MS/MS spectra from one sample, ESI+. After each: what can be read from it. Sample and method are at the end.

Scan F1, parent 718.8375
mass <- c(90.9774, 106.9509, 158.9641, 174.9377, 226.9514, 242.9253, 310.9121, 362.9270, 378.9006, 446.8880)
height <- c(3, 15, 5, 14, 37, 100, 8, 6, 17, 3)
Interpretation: Probably not a sample metabolite as such: salt cluster ion, C10H10O20Na10K+. Confidence 0.83. Retention time: 1.8 min.

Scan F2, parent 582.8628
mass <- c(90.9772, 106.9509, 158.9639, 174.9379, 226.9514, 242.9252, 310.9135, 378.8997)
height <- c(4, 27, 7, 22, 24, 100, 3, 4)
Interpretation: Likely inorganic or metal-containing ion. Confidence 0.80. Retention time: 1.8 min.

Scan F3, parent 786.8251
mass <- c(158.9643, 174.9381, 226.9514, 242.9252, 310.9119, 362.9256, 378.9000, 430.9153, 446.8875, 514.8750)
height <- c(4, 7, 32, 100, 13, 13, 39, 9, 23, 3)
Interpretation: Probably not a sample metabolite as such: salt cluster ion, C11H7O18F6Na9K+. Confidence 0.91. Retention time: 1.8 min.

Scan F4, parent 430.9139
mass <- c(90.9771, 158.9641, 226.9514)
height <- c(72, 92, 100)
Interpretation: Likely inorganic or metal-containing ion. Confidence 0.80. Retention time: 1.8 min.

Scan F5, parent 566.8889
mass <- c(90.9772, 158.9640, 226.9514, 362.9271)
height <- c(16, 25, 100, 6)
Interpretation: Likely inorganic or metal-containing ion. Confidence 0.80. Retention time: 1.8 min.

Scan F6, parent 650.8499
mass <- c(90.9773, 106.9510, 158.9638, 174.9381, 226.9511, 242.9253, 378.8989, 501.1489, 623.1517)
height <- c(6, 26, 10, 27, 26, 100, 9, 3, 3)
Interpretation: Likely inorganic or metal-containing ion. Confidence 0.80. Retention time: 1.8 min.

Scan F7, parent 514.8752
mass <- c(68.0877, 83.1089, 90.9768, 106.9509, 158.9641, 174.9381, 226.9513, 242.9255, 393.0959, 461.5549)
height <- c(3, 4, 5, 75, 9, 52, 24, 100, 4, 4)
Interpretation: Likely inorganic or metal-containing ion. Confidence 0.80. Retention time: 1.8 min.

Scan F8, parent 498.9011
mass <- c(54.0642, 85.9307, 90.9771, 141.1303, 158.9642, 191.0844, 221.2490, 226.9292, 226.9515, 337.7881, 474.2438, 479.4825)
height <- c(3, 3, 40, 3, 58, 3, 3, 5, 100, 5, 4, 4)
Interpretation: Probably not a sample metabolite as such: salt cluster ion, C7H3O10F6Na6+. Confidence 0.96. Retention time: 1.8 min.

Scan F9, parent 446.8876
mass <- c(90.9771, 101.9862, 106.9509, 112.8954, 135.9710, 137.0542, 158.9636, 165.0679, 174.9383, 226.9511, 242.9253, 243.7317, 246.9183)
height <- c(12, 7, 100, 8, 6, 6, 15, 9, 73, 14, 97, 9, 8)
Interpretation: Likely inorganic or metal-containing ion. Confidence 0.80. Retention time: 1.8 min.

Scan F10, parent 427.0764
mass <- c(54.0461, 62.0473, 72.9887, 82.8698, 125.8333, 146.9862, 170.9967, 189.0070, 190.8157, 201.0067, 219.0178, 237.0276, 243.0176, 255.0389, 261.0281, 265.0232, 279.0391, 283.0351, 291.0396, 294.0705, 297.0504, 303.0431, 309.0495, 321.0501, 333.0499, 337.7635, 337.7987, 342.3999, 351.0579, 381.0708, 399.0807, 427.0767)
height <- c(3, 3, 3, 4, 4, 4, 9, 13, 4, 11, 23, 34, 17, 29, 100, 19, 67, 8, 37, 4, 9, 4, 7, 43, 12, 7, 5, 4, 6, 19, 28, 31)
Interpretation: Precursor loses CO to 399.0807, CH2O2 to 381.0708, C6H10O5 to 265.0232. Ranked ion formulas (unconfirmed): C20H15N2O9+ (94% of fragment height). Retention time: 1.9 min.

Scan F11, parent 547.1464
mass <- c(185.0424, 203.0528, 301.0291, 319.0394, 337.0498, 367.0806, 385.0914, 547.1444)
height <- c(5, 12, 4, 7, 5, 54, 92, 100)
label <- c(NA, NA, NA, NA, NA, "C20H15O7+", "C20H17O8+", "C26H27O13+ precursor")
Interpretation: Best ion formula, uncertain: C26H27O13+. This ion alone may not settle the call. Confidence 0.50. Retention time: 1.9 min.

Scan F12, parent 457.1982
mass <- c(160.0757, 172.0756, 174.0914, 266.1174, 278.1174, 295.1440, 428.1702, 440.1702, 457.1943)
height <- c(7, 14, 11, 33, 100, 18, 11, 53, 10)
label <- c("C10H10NO+", "C11H10NO+", "C11H12NO+", "C17H16NO2+", "C18H16NO2+", "C18H19N2O2+", "C23H26NO7+", "C24H26NO7+", "C24H29N2O7+ precursor")
Interpretation: C24H29N2O7+; most likely C24H28N2O7 as [M+H]+. No structure assigned. Confidence 0.84. Retention time: 1.9 min.
Possible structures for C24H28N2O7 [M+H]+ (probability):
- COc1ccc2[nH]c3c(c2c1)CCNC3c1ccc(OC2OC(CO)C(O)C(O)C2O)cc1 (in silico): 19%
- none of these: 81%

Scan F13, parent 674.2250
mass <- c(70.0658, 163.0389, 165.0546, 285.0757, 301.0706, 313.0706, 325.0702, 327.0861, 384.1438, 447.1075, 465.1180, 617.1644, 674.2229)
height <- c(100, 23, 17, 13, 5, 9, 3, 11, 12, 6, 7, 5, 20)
label <- c(NA, "C9H7O3+", "C9H9O3+", "C16H13O5+", "C16H13O6+", "C17H13O6+", NA, "C18H15O6+", "C21H22NO6+", NA, NA, NA, "C29H40NO17+ precursor")
Interpretation: Best ion formula, uncertain: C29H40NO17+. This scan alone may not settle the call. Confidence 0.57. Retention time: 1.9 min.

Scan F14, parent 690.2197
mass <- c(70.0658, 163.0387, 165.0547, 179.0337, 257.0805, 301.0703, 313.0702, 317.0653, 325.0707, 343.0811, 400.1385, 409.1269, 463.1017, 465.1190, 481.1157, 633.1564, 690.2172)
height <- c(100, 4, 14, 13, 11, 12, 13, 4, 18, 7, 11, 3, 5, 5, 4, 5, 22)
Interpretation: Small ions: 70.0658 C4H8N+. Commonly read as 70.0658 (proline immonium), though other structures fit. Ranked ion formulas (unconfirmed): C36H36NO13+ (96% of fragment height). Retention time: 1.9 min.

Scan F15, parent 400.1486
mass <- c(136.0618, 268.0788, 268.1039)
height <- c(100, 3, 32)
label <- c("C5H6N5+", NA, "C10H14N5O4+")
Interpretation: [M+H]+ of C15H21N5O8; a weak lead is Nc1ncnc2c1ncn2C1OC(COC2OC(CO)C(O)C2O)C(O)C1O or something close to it. Likely class: Purine nucleosides. Confidence 0.51. Retention time: 2.0 min.
Possible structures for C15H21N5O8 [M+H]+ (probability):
- Nc1ncnc2c1ncn2C1OC(COC2OC(CO)C(O)C2O)C(O)C1O: 34%
- Nc1ncnc2c1ncn2C1OC(CO)C(OC2OC(CO)C(O)C2O)C1O: 18%
- Nc1ncnc2c1ncn2C1OC(CO)C(O)C1OC1OC(CO)C(O)C1O: 11%
- Nc1ncnc2c1ncn2C1OC(COC2OCC(O)C(O)C2O)C(O)C1O: 4%
- OCC1OC(Nc2ncnc3c2ncn3C2OC(CO)C(O)C2O)C(O)C1O: 4%
- none of these: 29%

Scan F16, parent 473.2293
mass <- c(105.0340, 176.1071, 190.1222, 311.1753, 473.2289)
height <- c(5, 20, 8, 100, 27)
label <- c("C7H5O+", "C11H14NO+", "C12H16NO+", "C19H23N2O2+", "C25H33N2O7+ precursor")
Interpretation: Best ion formula, uncertain: C25H33N2O7+. Confidence 0.73. Retention time: 2.1 min.

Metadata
Species: Illicium verum
Mass spectrometer: Orbitrap Fusion
Material: leaf
Setting: botanical garden, adult live plants
Dataset: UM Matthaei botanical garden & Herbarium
